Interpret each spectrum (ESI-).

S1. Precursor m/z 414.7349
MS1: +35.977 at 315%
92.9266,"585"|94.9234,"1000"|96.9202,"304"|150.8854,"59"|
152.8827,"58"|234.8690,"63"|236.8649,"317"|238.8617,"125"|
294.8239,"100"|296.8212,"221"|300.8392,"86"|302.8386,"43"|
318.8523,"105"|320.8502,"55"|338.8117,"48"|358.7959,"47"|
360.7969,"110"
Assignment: Reads as inorganic or metal-containing ion. Elutes at 1.2 min. Collision energy 30.

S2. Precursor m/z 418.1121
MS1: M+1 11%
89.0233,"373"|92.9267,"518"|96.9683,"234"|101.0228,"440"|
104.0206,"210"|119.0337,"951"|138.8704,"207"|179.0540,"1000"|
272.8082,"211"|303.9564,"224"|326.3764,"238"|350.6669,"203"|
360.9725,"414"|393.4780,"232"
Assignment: Likely Gal.beta.1-4GlcNAc, CC(=O)NC1C(O)OC(CO)C(OC2OC(CO)C(O)C(O)C2O)C1O or a close isomer (C14H25NO11, [M+Cl]-). Elutes at 1.4 min. Collision energy 30.
Candidates for C14H25NO11 [M+Cl]-, with the chance of each: beta-Galp-(1->6)-GlcNAcp, CC(=O)NC1C(O)OC(COC2OC(CO)C(O)C(O)C2O)C(O)C1O: 15%; Gal.beta.1-4GlcNAc, CC(=O)NC1C(O)OC(CO)C(OC2OC(CO)C(O)C(O)C2O)C1O: 12%; beta-Galf-(1->4)-GlcpNAc, CC(=O)NC1C(O)OC(CO)C(OC2OC(C(O)CO)C(O)C2O)C1O: 4%; CC(=O)NC1C(O)OC(COC2OC(C(O)CO)C(O)C2O)C(O)C1O: 3%; something else: 66%
Peak formulas, by exact mass: m/z 89.0233 C3H5O3-; m/z 96.9683 CH2ClO3-; m/z 101.0228 C4H5O3-; m/z 119.0337 C4H7O4-; m/z 179.0540 C6H11O6-

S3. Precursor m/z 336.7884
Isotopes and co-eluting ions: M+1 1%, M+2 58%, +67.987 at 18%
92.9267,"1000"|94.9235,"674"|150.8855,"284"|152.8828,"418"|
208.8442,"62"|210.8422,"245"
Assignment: Reads as inorganic or metal-containing ion. Elutes at 1.2 min. Collision energy 30.

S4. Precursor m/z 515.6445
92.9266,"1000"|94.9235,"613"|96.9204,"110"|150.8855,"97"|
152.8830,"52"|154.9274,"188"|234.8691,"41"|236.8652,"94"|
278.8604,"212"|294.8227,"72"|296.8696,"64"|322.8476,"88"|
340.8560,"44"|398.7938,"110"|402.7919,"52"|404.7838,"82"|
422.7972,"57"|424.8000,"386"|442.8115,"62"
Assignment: Reads as inorganic or metal-containing ion. Elutes at 1.2 min. Collision energy 30.

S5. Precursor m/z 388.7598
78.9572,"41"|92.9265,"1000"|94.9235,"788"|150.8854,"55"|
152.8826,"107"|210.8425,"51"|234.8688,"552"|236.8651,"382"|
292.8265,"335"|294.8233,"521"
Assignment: Reads as inorganic or metal-containing ion. Elutes at 1.2 min. Collision energy 30.

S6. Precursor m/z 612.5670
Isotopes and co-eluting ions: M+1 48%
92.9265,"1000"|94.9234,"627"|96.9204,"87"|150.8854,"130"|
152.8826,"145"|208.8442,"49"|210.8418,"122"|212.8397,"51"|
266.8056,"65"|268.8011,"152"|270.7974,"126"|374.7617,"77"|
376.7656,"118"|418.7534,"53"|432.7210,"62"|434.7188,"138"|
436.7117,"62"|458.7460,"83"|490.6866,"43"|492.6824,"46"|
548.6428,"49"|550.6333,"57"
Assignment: Reads as inorganic or metal-containing ion. Elutes at 1.2 min. Collision energy 30.

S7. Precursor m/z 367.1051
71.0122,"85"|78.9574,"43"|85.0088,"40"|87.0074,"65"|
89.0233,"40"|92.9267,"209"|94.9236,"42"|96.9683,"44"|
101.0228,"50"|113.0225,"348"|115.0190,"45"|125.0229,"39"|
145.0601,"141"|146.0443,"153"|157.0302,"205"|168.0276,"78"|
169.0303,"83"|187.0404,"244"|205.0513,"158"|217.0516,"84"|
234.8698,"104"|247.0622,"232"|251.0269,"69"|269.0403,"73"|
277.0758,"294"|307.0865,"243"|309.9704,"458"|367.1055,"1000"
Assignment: Neutral losses: C6H10O5 to 205.0513, C6H12O6 to 187.0404. Formula: undetermined. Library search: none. Elutes at 1.3 min. Collision energy 30.

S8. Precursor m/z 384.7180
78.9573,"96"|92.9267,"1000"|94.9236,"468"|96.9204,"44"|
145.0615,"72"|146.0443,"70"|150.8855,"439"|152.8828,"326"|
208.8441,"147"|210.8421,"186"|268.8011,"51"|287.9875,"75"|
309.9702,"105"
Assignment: Reads as inorganic or metal-containing ion. Elutes at 1.2 min. Collision energy 30.

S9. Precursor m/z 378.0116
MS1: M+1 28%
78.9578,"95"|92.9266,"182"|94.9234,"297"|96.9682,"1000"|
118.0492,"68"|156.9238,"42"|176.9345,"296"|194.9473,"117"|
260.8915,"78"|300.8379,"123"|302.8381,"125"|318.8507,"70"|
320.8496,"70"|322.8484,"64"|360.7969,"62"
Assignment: Reads as inorganic or metal-containing ion. Elutes at 1.2 min. Collision energy 30.

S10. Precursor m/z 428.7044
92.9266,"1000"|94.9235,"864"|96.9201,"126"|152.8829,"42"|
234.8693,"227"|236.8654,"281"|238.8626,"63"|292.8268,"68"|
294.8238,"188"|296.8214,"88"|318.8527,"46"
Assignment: Reads as inorganic or metal-containing ion. Elutes at 1.2 min. Collision energy 30.

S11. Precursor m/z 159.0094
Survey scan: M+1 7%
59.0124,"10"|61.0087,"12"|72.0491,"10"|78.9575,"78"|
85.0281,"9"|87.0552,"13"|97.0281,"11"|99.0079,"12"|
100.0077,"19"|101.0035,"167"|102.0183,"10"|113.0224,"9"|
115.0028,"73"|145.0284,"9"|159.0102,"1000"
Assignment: Formula: undetermined. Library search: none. Elutes at 1.4 min. Collision energy 30.

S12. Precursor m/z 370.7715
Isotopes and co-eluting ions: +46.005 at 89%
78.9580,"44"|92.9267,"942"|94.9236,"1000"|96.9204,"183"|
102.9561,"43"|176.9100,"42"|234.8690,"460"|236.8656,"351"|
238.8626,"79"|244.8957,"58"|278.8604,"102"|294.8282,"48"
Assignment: Reads as inorganic or metal-containing ion. Elutes at 1.1 min. Collision energy 30.

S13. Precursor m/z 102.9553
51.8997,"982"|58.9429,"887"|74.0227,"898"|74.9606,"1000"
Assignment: Reads as inorganic or metal-containing ion. Elutes at 1.4 min. Collision energy 30.

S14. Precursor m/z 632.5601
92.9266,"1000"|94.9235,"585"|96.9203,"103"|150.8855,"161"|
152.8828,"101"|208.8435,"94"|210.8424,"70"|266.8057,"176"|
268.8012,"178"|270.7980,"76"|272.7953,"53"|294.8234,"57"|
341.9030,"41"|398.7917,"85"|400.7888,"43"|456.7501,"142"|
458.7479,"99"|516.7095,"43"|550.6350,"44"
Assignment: Reads as inorganic or metal-containing ion. Elutes at 1.2 min. Collision energy 30.

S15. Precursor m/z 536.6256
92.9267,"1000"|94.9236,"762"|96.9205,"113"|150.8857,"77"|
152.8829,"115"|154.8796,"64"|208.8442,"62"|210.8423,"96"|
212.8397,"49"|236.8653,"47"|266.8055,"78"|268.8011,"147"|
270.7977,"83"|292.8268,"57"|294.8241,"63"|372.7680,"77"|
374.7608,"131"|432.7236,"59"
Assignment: Reads as inorganic or metal-containing ion. Elutes at 1.2 min. Collision energy 30.

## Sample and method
Source: Homo sapiens
Mass spectrometer: Agilent 6545 QTOF
Material: breast cancer cells
Strain: MDA-MB-231
Extract: 80% methanol
Genotype: KDM2B knockdown (shKDM2B)
Run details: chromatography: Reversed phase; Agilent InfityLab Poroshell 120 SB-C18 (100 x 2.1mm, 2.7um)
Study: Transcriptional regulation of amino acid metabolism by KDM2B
